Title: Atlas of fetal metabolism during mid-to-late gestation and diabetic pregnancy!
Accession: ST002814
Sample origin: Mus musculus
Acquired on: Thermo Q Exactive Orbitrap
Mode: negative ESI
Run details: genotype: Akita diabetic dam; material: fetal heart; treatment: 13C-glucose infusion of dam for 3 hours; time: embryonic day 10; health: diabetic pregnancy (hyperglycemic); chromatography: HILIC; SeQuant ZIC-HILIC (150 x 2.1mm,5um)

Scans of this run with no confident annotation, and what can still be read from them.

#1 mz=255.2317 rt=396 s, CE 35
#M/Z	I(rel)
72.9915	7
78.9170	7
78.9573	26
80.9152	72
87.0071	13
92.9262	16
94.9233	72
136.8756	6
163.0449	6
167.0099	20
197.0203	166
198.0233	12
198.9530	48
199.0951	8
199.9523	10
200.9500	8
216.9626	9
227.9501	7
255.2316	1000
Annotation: Likely formula C16H32O2 ([M-H]-, ion C16H31O2-).

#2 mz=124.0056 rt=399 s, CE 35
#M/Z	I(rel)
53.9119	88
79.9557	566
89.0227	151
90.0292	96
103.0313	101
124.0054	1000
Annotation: Reads as inorganic or metal-containing ion. A better scan would help confirm this. Confidence 0.78. The spectrum may be mixed.

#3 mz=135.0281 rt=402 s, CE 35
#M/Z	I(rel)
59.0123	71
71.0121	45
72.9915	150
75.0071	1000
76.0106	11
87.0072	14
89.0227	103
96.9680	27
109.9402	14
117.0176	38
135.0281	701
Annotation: Precursor loses CH2O2 to 89.0227, C2H4O2 to 75.0071.

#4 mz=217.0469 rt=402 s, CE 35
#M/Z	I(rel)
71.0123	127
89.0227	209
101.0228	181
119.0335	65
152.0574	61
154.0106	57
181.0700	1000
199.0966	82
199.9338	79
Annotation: Ion formula probably C6H14ClO6-. A better scan would help confirm this.

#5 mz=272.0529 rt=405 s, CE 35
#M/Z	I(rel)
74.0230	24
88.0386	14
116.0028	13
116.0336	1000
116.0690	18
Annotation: Ion formula probably C8H15ClNO7-.

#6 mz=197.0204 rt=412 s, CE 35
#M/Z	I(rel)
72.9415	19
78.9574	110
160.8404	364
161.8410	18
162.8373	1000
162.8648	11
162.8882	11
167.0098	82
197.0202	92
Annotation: Reads as inorganic or metal-containing ion. Confidence 0.80.

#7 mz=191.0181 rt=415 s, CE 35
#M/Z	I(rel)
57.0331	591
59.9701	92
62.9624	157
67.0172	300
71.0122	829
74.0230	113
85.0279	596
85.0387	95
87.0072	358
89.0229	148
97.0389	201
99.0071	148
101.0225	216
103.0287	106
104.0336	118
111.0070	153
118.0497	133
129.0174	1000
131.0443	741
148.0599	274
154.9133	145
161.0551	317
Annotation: Composition C6H7O7-; not identified further. Much of the strong signal is not assigned to this ion.

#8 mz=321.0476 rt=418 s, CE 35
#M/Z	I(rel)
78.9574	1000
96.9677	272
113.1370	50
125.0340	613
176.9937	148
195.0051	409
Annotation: Composition C10H14N2O8P-; not identified further. Much of the strong signal is not assigned to this ion.

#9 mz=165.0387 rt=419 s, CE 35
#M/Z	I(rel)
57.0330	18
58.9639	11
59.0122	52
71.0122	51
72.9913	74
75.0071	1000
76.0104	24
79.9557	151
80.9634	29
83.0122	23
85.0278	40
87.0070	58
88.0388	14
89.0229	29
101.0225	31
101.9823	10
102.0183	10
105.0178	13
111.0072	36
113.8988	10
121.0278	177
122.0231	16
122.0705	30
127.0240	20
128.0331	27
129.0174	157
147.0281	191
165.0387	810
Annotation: Precursor loses H2O to 147.0281, 2 H2O to 129.0174.

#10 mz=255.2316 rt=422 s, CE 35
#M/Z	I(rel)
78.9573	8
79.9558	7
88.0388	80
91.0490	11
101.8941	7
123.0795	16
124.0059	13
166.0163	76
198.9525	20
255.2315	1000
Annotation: Composition C16H31O2-; not identified further. A better scan would help confirm this.

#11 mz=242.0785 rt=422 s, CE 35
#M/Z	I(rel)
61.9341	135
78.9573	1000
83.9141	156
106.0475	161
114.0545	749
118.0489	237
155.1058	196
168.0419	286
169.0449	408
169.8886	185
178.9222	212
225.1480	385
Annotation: Composition C7H17NO6P-; not identified further. A better scan would help confirm this. Much of the strong signal is not assigned to this ion.

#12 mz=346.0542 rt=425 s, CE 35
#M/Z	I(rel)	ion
78.9573	451
87.0071	1000
89.0131	116
96.9680	190
128.0336	127
129.0329	103
134.0453	186	C4H8NO4-
145.0602	449
199.9194	124
Annotation: Likely adenosine 5'-monophosphate, Nc1ncnc2c1ncn2C1OC(COP(=O)(O)O)C(O)C1O or a close isomer (C10H14N5O7P, [M-H]-). Confidence 0.71.
Candidates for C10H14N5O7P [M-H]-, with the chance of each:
- adenosine 5'-monophosphate, Nc1ncnc2c1ncn2C1OC(COP(=O)(O)O)C(O)C1O: 0.33
- 2'-Deoxyguanosine 5'-monophosphate, Nc1nc(O)c2ncn(C3CC(O)C(COP(=O)(O)O)O3)c2n1: 0.05
- 7-(5-O-phosphono-ribofuranosyl)-7H-purin-2-amine, N=c1nc2ncn(C3OC(COP(=O)(O)O)C(O)C3O)c2c[nH]1: 0.04
- not listed: 0.58

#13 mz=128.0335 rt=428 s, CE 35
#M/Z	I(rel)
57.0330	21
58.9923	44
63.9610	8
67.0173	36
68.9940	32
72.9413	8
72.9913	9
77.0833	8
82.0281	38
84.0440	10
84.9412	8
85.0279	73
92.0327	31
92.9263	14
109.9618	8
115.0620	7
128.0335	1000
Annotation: Precursor loses HNCO to 85.0279, CO2 to 84.0440, CH2O2 to 82.0281.

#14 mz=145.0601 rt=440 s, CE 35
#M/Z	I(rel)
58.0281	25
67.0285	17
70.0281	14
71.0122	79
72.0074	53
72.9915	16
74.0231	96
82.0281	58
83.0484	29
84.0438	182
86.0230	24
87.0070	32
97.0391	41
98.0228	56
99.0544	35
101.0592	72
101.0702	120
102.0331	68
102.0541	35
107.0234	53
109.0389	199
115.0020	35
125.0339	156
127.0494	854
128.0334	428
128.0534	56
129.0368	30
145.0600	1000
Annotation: Precursor loses NH3 to 128.0334, H2O to 127.0494, 2 H2O to 109.0389, CO2 to 101.0702.

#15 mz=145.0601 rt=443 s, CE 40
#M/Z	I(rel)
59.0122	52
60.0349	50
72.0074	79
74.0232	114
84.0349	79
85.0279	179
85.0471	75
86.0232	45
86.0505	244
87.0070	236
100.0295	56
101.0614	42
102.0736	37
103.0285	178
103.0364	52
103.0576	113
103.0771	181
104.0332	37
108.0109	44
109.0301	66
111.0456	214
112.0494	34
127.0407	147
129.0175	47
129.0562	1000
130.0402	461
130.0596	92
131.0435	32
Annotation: Unassigned.

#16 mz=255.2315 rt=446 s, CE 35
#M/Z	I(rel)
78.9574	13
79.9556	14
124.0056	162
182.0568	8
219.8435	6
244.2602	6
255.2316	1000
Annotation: Likely formula C16H32O2 ([M-H]-, ion C16H31O2-).

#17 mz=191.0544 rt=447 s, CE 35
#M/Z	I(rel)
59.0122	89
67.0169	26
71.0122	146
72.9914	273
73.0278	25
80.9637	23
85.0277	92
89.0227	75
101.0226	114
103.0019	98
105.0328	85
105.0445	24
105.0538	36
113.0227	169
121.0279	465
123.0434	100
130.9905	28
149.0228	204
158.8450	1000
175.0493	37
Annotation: Ion formula probably C7H11O6-. Much of the strong signal is not assigned to this ion.

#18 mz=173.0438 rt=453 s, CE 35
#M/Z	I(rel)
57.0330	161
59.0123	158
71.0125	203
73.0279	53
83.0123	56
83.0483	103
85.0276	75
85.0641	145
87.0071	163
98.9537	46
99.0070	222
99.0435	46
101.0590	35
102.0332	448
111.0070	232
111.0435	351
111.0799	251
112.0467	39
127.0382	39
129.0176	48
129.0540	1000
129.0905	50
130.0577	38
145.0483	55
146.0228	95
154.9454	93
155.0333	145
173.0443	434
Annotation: Precursor loses H2O to 155.0333, CO2 to 129.0540.

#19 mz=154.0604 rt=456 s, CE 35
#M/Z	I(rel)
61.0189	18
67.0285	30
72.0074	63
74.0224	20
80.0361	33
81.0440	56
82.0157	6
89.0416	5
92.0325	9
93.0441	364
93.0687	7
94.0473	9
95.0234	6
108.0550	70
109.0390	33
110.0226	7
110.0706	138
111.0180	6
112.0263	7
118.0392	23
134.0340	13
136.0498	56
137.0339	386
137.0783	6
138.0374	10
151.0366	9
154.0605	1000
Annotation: Precursor loses NH3 to 137.0339, H2O to 136.0498, CO2 to 110.0706, CH2O2 to 108.0550.
